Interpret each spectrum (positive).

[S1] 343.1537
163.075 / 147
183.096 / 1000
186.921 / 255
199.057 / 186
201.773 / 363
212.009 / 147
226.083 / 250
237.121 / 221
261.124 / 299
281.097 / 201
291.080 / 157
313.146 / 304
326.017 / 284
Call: Best ion formula, uncertain: C20H23O5+. A better scan would help confirm this. Some main peaks are unassigned, so the spectrum may be mixed. tR 85 s.

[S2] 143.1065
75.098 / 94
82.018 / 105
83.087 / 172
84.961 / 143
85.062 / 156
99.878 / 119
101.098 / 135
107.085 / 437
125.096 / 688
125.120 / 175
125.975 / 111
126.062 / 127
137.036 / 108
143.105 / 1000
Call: The ion is C8H15O2+. A better scan would help confirm this. tR 97 s.

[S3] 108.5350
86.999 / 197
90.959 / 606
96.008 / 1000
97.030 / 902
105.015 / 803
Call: Likely inorganic or metal-containing ion. A better scan would help confirm this. tR 85 s.

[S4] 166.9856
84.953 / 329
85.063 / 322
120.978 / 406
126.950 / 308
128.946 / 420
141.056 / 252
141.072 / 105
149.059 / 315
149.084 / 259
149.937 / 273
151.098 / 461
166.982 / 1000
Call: Likely inorganic or metal-containing ion. A better scan would help confirm this. tR 91 s.

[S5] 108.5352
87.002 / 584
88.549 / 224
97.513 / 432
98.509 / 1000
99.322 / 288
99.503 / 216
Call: Likely inorganic or metal-containing ion. A better scan would help confirm this. tR 90 s.

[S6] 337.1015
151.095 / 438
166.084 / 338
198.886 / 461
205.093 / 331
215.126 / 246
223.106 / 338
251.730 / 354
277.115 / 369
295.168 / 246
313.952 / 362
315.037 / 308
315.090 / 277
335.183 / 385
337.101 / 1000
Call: Best ion formula, uncertain: C18H18NaO5+. Another ion of the same compound would help confirm this. Some main peaks are unassigned, so the spectrum may be mixed. tR 89 s.

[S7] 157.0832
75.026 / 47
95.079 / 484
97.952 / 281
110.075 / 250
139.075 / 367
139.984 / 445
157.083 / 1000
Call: The ion is C6H14NaO3+. Another ion of the same compound would help confirm this. Some main peaks are unassigned, so the spectrum may be mixed. tR 87 s.

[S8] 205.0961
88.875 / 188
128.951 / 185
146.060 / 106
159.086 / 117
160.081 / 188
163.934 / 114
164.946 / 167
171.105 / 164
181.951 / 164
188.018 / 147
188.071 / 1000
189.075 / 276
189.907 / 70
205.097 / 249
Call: C11H13N2O2+; most likely C11H12N2O2 as [M+H]+. No structure assigned. Some main peaks are unassigned, so the spectrum may be mixed. tR 96 s.

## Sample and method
Organism: Homo sapiens
Mass spectrometer: maXis
Clinical group: healthy
Time: week 8
Material: skin swab, Foot
Treatment: personal products resumed
Method: C18 positive ESI, maXis Q-TOF
Dataset: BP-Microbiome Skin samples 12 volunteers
